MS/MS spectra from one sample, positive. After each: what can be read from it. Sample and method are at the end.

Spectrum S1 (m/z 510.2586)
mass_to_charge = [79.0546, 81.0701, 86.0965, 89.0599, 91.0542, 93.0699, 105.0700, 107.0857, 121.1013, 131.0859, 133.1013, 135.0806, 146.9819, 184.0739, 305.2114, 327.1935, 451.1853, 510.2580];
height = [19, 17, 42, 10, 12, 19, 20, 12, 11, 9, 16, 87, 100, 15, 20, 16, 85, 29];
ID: A weak lead: LPC 16:4, C24H42NO7P, [M+Na]+. A better scan would help confirm this. Retention 501 s.
Peaks:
  79.0546 = C6H7+
  81.0701 = C6H9+
  86.0965 = C5H12N+
  91.0542 = C7H7+
  93.0699 = C7H9+
  105.0700 = C8H9+
  107.0857 = C8H11+
  121.1013 = C9H13+
  131.0859 = C10H11+
  133.1013 = C10H13+
  135.0806 = C9H11O+
  146.9819 = C2H5NaO4P+
  305.2114 = C19H29O3+
  451.1853 = C21H33NaO7P+
  510.2580 = C24H42NNaO7P+ precursor

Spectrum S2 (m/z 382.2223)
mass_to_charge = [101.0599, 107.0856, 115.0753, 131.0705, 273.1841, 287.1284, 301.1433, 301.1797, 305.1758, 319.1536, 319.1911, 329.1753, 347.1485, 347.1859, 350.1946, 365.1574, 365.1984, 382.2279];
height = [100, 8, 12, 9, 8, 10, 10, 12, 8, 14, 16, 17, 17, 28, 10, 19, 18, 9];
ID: Likely formula C20H28O6 ([M+NH4]+, ion C20H32NO6+). A better scan would help confirm this. Retention 431 s.
Peaks:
  101.0599 = C5H9O2+
  107.0856 = C8H11+
  115.0753 = C6H11O2+
  131.0705 = C6H11O3+
  287.1284 = C17H19O4+
  301.1433 = C18H21O4+
  301.1797 = C19H25O3+
  305.1758 = C18H25O4+
  319.1536 = C18H23O5+
  319.1911 = C19H27O4+
  329.1753 = C20H25O4+
  347.1859 = C20H27O5+

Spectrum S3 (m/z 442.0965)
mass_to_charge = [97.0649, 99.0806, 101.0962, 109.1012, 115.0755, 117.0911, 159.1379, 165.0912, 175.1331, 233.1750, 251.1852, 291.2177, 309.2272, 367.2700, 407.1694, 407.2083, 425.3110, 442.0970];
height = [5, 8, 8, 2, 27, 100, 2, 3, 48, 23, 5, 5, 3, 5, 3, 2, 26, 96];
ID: Low-mass fragments fit 117.0911 C6H13O2+, 115.0755 C6H11O2+, 101.0962 C6H13O+, 99.0806 C6H11O+. Formula: undetermined. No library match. Retention 422 s.

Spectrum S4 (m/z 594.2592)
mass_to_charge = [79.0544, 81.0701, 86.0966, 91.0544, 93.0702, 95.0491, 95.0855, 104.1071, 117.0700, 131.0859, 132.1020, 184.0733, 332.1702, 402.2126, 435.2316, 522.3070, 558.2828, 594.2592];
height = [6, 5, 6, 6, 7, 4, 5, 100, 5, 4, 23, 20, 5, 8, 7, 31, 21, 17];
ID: Ion formula probably C28H46KNO8P+. This ion alone may not settle the call. Retention 495 s.
Peaks:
  79.0544 = C6H7+
  81.0701 = C6H9+
  86.0966 = C5H12N+
  91.0544 = C7H7+
  93.0702 = C7H9+
  95.0491 = C6H7O+
  95.0855 = C7H11+
  104.1071 = C5H14NO+
  117.0700 = C9H9+
  131.0859 = C10H11+
  132.1020 = C6H14NO2+
  594.2592 = C28H46KNO8P+ precursor

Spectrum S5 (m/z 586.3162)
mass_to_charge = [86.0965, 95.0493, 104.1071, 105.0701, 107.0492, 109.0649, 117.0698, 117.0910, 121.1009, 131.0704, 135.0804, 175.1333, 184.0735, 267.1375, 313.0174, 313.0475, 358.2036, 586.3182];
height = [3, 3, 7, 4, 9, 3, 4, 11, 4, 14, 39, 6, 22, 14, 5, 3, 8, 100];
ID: Low-mass fragments fit 135.0804 C9H11O+, 131.0704 C6H11O3+, 121.1009 C9H13+, 117.0910 C6H13O2+, 117.0698 C9H9+, 109.0649 C7H9O+, 107.0492 C7H7O+, 105.0701 C8H9+, 104.1071 C5H14NO+, 95.0493 C6H7O+, 86.0965 C5H12N+. Commonly read as 104.1071 (choline), though other structures fit. Formula: undetermined. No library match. Retention 500 s.

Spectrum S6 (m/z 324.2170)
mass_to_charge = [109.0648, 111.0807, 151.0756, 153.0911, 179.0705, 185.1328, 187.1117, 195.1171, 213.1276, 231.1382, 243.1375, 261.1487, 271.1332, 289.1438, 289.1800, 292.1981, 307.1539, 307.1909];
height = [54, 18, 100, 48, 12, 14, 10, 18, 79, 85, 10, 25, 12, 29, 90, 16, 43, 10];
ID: Precursor loses H2O + NH3 to 289.1800. Tentative formulas, best first: C18H30NO4+ 0.79. Under C18H30NO4+: assigned ions: 307.1909 C18H27O4+, 289.1800 C18H25O3+, 261.1487 C16H21O3+, 243.1375 C16H19O2+, 231.1382 C15H19O2+, 213.1276 C15H17O+, 195.1171 C15H15+, 179.0705 C10H11O3+, 153.0911 C9H13O2+, 151.0756 C9H11O2+, 111.0807 C7H11O+, 109.0648 C7H9O+. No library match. Retention 420 s.

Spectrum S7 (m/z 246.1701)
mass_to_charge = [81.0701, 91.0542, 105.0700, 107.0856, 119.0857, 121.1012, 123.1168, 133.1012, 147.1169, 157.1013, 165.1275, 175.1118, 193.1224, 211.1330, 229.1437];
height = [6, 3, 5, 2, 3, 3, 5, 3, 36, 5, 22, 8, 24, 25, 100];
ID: Probably FA 12:2;O2, C12H20O4, as [M+NH4]+. Retention 409 s.
Peaks:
  81.0701 = C6H9+
  105.0700 = C8H9+
  123.1168 = C9H15+
  147.1169 = C11H15+
  157.1013 = C12H13+
  165.1275 = C11H17O+
  175.1118 = C12H15O+
  193.1224 = C12H17O2+
  211.1330 = C12H19O3+
  229.1437 = C12H21O4+

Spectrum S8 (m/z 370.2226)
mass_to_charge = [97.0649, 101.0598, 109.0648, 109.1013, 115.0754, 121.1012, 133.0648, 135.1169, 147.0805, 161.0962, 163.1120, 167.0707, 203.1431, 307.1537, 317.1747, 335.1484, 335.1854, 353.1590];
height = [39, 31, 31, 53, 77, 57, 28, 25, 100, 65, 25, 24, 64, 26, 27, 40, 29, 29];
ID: Likely formula C19H28O6 ([M+NH4]+, ion C19H32NO6+). Retention 417 s.
Peaks:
  97.0649 = C6H9O+
  101.0598 = C5H9O2+
  109.0648 = C7H9O+
  109.1013 = C8H13+
  115.0754 = C6H11O2+
  121.1012 = C9H13+
  133.0648 = C9H9O+
  135.1169 = C10H15+
  147.0805 = C10H11O+
  161.0962 = C11H13O+
  163.1120 = C11H15O+
  167.0707 = C9H11O3+
  203.1431 = C14H19O+
  307.1537 = C17H23O5+
  317.1747 = C19H25O4+
  335.1854 = C19H27O5+

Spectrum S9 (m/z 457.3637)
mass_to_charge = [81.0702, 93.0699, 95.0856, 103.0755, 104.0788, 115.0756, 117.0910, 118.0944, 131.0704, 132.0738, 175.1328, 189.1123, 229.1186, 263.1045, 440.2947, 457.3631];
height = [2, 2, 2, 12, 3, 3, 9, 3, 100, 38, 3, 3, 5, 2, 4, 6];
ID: Low-mass fragments fit 131.0704 C6H11O3+, 117.0910 C6H13O2+, 103.0755 C5H11O2+. Formula: undetermined. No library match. Retention 421 s.

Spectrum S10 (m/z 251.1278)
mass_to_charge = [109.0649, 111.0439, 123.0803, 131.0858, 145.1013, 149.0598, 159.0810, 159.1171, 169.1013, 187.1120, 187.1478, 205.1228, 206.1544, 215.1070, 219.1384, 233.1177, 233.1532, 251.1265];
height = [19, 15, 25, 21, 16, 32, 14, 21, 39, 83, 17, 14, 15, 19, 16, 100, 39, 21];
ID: Likely formula C14H18O4 ([M+H]+, ion C14H19O4+). Retention 498 s.
Peaks:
  109.0649 = C7H9O+
  111.0439 = C6H7O2+
  123.0803 = C8H11O+
  131.0858 = C10H11+
  145.1013 = C11H13+
  149.0598 = C9H9O2+
  159.0810 = C11H11O+
  159.1171 = C12H15+
  169.1013 = C13H13+
  187.1120 = C13H15O+
  205.1228 = C13H17O2+
  215.1070 = C14H15O2+
  233.1177 = C14H17O3+
  251.1265 = C14H19O4+ precursor

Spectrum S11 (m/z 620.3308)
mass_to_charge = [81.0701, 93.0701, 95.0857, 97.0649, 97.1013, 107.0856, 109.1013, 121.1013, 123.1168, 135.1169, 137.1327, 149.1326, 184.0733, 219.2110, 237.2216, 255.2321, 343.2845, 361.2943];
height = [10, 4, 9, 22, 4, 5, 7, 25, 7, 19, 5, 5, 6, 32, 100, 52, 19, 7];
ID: Low-mass fragments fit 149.1326 C11H17+, 137.1327 C10H17+, 135.1169 C10H15+, 123.1168 C9H15+, 121.1013 C9H13+, 109.1013 C8H13+, 107.0856 C8H11+, 97.0649 C6H9O+, 95.0857 C7H11+, 81.0701 C6H9+. Tentative formulas, best first: C33H47N3NaO7+ 0.11. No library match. Retention 500 s.

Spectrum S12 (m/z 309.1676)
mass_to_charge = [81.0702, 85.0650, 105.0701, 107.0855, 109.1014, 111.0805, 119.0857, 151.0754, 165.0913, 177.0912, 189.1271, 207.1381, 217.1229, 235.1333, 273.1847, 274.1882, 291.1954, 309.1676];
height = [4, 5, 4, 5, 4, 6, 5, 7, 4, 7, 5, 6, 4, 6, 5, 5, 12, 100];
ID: Low-mass fragments fit 119.0857 C9H11+, 111.0805 C7H11O+, 109.1014 C8H13+, 107.0855 C8H11+, 105.0701 C8H9+, 85.0650 C5H9O+, 81.0702 C6H9+. Formula: undetermined. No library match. Retention 431 s.

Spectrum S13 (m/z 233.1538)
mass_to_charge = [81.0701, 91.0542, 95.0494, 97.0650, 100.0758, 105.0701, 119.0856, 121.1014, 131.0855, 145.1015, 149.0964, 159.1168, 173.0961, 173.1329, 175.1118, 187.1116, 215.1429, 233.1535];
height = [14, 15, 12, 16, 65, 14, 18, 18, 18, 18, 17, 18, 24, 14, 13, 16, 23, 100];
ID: Composition C15H21O2+; not identified further. Retention 432 s.
Peaks:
  81.0701 = C6H9+
  91.0542 = C7H7+
  95.0494 = C6H7O+
  97.0650 = C6H9O+
  105.0701 = C8H9+
  119.0856 = C9H11+
  121.1014 = C9H13+
  131.0855 = C10H11+
  145.1015 = C11H13+
  149.0964 = C10H13O+
  159.1168 = C12H15+
  173.0961 = C12H13O+
  173.1329 = C13H17+
  175.1118 = C12H15O+
  187.1116 = C13H15O+
  215.1429 = C15H19O+
  233.1535 = C15H21O2+ precursor

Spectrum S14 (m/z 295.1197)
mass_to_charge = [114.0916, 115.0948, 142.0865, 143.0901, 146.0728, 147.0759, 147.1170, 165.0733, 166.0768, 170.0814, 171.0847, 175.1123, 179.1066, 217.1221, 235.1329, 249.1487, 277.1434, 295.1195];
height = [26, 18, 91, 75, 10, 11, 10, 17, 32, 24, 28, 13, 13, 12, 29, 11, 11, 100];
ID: Precursor loses C5H7NO3 to 166.0768. Low-mass fragments fit 147.1170 C11H15+, 142.0865 C7H12NO2+, 114.0916 C6H12NO+. Formula: undetermined. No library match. Retention 428 s.

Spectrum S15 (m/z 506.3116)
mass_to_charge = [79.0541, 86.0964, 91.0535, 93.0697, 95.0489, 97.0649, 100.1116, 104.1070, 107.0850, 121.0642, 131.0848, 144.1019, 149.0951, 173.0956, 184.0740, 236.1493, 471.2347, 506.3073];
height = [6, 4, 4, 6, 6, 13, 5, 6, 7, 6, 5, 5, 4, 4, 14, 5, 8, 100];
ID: Low-mass fragments fit 144.1019 C7H14NO2+, 104.1070 C5H14NO+, 97.0649 C6H9O+, 95.0489 C6H7O+, 93.0697 C7H9+, 86.0964 C5H12N+, 79.0541 C6H7+. Commonly read as 104.1070 (choline), though other structures fit. Formula: undetermined. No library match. Retention 477 s.

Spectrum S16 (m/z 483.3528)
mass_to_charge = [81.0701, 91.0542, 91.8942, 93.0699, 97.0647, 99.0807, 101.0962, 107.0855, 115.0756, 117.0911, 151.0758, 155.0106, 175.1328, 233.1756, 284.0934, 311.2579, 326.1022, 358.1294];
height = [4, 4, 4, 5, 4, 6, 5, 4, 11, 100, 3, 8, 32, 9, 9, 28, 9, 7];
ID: Likely PPG (8), CC(O)COC(C)COC(C)COC(C)COC(C)COC(C)COC(C)COC(C)CO or a close isomer (C24H50O9, [M+H]+). Class: Organooxygen compounds. Retention 455 s.
Chance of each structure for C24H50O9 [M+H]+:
  PPG (8), CC(O)COC(C)COC(C)COC(C)COC(C)COC(C)COC(C)COC(C)CO, p=0.31
  CC(O)COC(C)COC(C)COC(C)COCC(C)OCC(C)OCC(C)OCC(C)O, p=0.06
  none of these, p=0.63
Peaks:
  81.0701 = C6H9+
  93.0699 = C7H9+
  97.0647 = C6H9O+
  99.0807 = C6H11O+
  101.0962 = C6H13O+
  115.0756 = C6H11O2+
  117.0911 = C6H13O2+
  175.1328 = C9H19O3+
  233.1756 = C12H25O4+

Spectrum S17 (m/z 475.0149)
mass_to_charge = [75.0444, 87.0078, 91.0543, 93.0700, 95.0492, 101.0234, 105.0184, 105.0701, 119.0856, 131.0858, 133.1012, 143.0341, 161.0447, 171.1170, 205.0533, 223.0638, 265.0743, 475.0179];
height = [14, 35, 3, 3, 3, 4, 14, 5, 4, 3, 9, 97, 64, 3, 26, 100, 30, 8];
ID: Likely metal adduct ion. Retention 418 s.

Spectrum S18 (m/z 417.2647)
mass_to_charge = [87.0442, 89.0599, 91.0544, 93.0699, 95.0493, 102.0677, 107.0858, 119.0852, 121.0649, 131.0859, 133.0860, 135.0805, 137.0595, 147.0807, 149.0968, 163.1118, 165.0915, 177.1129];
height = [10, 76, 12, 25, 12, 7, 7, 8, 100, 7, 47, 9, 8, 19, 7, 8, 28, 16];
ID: Ion formula probably C25H37O5+. Retention 436 s.
Peaks:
  87.0442 = C4H7O2+
  91.0544 = C7H7+
  93.0699 = C7H9+
  95.0493 = C6H7O+
  107.0858 = C8H11+
  119.0852 = C9H11+
  121.0649 = C8H9O+
  131.0859 = C10H11+
  135.0805 = C9H11O+
  137.0595 = C8H9O2+
  147.0807 = C10H11O+
  149.0968 = C10H13O+
  163.1118 = C11H15O+
  165.0915 = C10H13O2+

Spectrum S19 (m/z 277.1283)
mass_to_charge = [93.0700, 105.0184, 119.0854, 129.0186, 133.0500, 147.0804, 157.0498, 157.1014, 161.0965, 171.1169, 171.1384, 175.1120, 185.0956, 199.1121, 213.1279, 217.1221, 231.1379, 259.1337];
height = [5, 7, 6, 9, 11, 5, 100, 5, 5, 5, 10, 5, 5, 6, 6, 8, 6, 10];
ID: Tentatively Triethyl citrate, CCOC(=O)CC(O)(CC(=O)OCC)C(=O)OCC (C12H20O7, [M+H]+). Class: Carboxylic acids and derivatives. Retention 410 s.
Chance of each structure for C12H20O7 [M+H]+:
  Triethyl citrate, CCOC(=O)CC(O)(CC(=O)OCC)C(=O)OCC, p=0.61
  none of these, p=0.39
Peaks:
  93.0700 = C7H9+
  105.0184 = C3H5O4+
  119.0854 = C9H11+
  129.0186 = C5H5O4+
  133.0500 = C5H9O4+
  147.0804 = C10H11O+
  157.0498 = C7H9O4+
  161.0965 = C11H13O+
  171.1384 = C10H19O2+

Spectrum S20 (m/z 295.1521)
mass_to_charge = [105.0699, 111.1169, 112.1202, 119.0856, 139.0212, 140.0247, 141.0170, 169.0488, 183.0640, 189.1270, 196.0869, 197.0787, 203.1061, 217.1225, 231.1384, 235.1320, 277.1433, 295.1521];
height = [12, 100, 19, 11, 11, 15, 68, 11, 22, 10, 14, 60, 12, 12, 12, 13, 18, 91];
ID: Precursor loses C2H4O2 to 235.1320. Low-mass fragments fit 119.0856 C9H11+, 111.1169 C8H15+, 105.0699 C8H9+. Formula: undetermined. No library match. Retention 414 s.

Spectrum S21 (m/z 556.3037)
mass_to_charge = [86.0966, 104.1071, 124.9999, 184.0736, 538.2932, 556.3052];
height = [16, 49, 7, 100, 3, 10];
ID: Likely formula C28H46NO8P ([M+H]+, ion C28H47NO8P+). Class: Glycerophospholipids. Retention 493 s.
Peaks:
  86.0966 = C5H12N+
  104.1071 = C5H14NO+
  124.9999 = C2H6O4P+
  184.0736 = C5H15NO4P+
  556.3052 = C28H47NO8P+ precursor

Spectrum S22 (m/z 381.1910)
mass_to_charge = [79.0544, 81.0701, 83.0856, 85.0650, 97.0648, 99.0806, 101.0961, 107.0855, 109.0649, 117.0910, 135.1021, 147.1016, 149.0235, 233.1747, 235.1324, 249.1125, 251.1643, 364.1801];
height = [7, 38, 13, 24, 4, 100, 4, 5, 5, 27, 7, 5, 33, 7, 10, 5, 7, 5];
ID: Ion formula probably C20H29O7+. Retention 473 s.
Peaks:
  79.0544 = C6H7+
  81.0701 = C6H9+
  83.0856 = C6H11+
  85.0650 = C5H9O+
  99.0806 = C6H11O+
  101.0961 = C6H13O+
  107.0855 = C8H11+
  109.0649 = C7H9O+
  117.0910 = C6H13O2+
  135.1021 = C6H15O3+
  147.1016 = C7H15O3+
  149.0235 = C8H5O3+
  233.1747 = C12H25O4+
  235.1324 = C14H19O3+
  249.1125 = C14H17O4+
  251.1643 = C15H23O3+

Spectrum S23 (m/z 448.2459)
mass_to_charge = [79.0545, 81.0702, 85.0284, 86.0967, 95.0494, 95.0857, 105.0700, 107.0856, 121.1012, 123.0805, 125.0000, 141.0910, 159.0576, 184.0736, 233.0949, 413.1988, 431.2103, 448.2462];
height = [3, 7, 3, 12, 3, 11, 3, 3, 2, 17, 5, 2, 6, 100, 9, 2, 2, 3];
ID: Low-mass fragments fit 123.0805 C8H11O+, 95.0857 C7H11+, 86.0967 C5H12N+, 81.0702 C6H9+. Formula: undetermined. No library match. Retention 437 s.

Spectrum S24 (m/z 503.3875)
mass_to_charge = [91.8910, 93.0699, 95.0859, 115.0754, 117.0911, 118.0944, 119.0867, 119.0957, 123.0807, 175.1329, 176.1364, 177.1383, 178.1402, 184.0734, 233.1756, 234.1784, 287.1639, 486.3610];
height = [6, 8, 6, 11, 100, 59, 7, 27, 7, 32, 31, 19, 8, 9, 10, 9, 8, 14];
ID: Precursor loses NH3 to 486.3610. Low-mass fragments fit 123.0807 C8H11O+, 117.0911 C6H13O2+, 115.0754 C6H11O2+, 95.0859 C7H11+, 93.0699 C7H9+. Formula: undetermined. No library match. Retention 456 s.

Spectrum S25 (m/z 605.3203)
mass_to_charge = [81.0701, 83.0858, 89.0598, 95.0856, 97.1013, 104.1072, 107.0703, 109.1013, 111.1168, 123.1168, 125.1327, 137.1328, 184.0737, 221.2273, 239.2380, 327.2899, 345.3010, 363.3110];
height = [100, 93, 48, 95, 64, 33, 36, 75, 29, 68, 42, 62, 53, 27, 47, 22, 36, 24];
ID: Low-mass fragments fit 137.1328 C10H17+, 125.1327 C9H17+, 123.1168 C9H15+, 111.1168 C8H15+, 109.1013 C8H13+, 107.0703 C4H11O3+, 104.1072 C5H14NO+, 97.1013 C7H13+, 95.0856 C7H11+, 89.0598 C4H9O2+, 83.0858 C6H11+, 81.0701 C6H9+. Commonly read as 104.1072 (choline), 89.0598 (polyethylene glycol unit), though other structures fit. Tentative formulas, best first: C33H46N2NaO7+ 0.10. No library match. Retention 486 s.

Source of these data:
Source given for the study: Ocean Environmental Samples
Instrument: Q Exactive
Study design: Environmental ocean samples collected (EcoHAB, MBARI) were profiled by untargeted LC-MS on a Q Exactive. Domoic acid and related toxin standards, blanks and QC runs were included. No experimental comparison is designed.
Method: Q Exactive
Project: 220420 EcoHABMBARI0421 EnvMetabOrbi
Tags: Ocean
